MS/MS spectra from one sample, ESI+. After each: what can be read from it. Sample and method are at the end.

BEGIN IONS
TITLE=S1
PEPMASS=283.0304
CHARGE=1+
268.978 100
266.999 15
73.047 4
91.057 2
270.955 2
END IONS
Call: Likely inorganic or metal-containing ion. Observed at 14.1 min.

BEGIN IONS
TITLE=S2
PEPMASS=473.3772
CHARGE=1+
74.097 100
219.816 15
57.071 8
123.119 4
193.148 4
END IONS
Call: Low-mass fragments fit 74.097 C4H12N+. Ranked ion formulas (unconfirmed): C26H53N2O3S+ (48% of fragment height). Observed at 13.9 min.

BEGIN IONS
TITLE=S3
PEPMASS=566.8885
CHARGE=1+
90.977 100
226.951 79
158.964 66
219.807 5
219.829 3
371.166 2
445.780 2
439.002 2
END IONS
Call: Likely inorganic or metal-containing ion. Observed at 13.8 min.

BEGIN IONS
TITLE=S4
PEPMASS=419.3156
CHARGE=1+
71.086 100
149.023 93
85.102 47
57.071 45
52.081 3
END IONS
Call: C26H43O4+; most likely C26H42O4 as [M+H]+. No structure assigned. Observed at 14.2 min.
Peaks:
  m/z 57.071 C4H9+
  m/z 71.086 C5H11+
  m/z 85.102 C6H13+
  m/z 149.023 C8H5O3+
Candidates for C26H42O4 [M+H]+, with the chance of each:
  0.30 Diisononyl phthalate, CC(C)CCCCCCOC(=O)c1ccccc1C(=O)OCCCCCCC(C)C
  0.05 Bis(3,5,5-trimethylhexyl) phthalate, CC(CCOC(=O)c1ccccc1C(=O)OCCC(C)CC(C)(C)C)CC(C)(C)C
  0.03 bis(2,4-dimethylheptyl) benzene-1,2-dicarboxylate, CCCC(C)CC(C)COC(=O)c1ccccc1C(=O)OCC(C)CC(C)CCC
  0.62 not listed

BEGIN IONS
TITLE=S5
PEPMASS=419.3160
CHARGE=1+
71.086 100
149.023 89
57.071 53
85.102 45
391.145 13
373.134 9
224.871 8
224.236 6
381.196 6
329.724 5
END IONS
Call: C26H43O4+; most likely C26H42O4 as [M+H]+. No structure assigned. Likely class: Benzene and substituted derivatives. Observed at 14.0 min.
Peaks:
  m/z 57.071 C4H9+
  m/z 71.086 C5H11+
  m/z 85.102 C6H13+
  m/z 149.023 C8H5O3+
Candidates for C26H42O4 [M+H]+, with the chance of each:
  0.30 Diisononyl phthalate, CC(C)CCCCCCOC(=O)c1ccccc1C(=O)OCCCCCCC(C)C
  0.05 Bis(3,5,5-trimethylhexyl) phthalate, CC(CCOC(=O)c1ccccc1C(=O)OCCC(C)CC(C)(C)C)CC(C)(C)C
  0.03 bis(2,4-dimethylheptyl) benzene-1,2-dicarboxylate, CCCC(C)CC(C)COC(=O)c1ccccc1C(=O)OCC(C)CC(C)CCC
  0.62 not listed

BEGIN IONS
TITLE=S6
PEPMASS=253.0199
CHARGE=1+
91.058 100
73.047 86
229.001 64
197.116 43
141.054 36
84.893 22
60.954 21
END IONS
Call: Reads as iron adduct ion (FeC7H17O4S+). A better scan would help confirm this. Observed at 14.2 min.

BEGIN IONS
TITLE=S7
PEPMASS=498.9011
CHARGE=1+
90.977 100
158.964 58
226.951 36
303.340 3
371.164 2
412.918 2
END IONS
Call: Reads as salt cluster ion (C7H3O10F6Na6+). Observed at 13.9 min.

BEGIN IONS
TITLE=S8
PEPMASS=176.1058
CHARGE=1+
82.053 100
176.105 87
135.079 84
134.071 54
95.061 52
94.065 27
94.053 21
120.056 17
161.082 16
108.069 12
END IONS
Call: Low-mass fragments fit 134.071 C7H8N3+, 120.056 C6H6N3+, 94.065 C6H8N+. Observed at 14.1 min.

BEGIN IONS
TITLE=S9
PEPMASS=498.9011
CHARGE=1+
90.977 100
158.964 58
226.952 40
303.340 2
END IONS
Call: Reads as salt cluster ion (C7H3O10F6Na6+). Observed at 13.8 min.

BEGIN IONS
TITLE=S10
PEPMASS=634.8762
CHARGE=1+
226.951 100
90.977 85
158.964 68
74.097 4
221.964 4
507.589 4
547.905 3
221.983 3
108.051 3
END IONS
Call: Likely inorganic or metal-containing ion. Observed at 13.9 min.

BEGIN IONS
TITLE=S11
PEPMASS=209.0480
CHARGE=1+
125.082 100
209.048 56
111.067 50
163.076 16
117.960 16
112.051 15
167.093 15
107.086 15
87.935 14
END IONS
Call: Low-mass fragments fit 111.067 C4H7N4+. Observed at 14.1 min.

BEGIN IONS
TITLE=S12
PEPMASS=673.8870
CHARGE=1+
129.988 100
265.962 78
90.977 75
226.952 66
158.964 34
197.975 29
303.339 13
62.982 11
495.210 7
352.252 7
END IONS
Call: Likely inorganic or metal-containing ion. Observed at 13.9 min.

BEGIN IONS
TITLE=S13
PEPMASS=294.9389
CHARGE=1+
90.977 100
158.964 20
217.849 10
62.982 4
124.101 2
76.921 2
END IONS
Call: Likely inorganic or metal-containing ion. Observed at 13.9 min.

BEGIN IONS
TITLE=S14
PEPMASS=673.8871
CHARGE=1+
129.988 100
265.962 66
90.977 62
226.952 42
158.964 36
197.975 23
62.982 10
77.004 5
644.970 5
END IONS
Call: Likely inorganic or metal-containing ion. Observed at 13.8 min.

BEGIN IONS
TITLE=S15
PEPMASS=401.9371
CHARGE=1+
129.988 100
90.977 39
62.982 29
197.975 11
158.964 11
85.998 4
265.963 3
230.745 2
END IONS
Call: Likely inorganic or metal-containing ion. Observed at 13.8 min.

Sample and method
Source given for the study: environmental samples
Mass spectrometer: Q Exactive HF
Preparation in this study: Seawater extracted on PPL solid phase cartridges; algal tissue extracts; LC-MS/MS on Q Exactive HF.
Run details: setting: kelp forest site 2; extract: PPL solid phase extraction; material: seawater dissolved organic matter; water position: Benthos
Data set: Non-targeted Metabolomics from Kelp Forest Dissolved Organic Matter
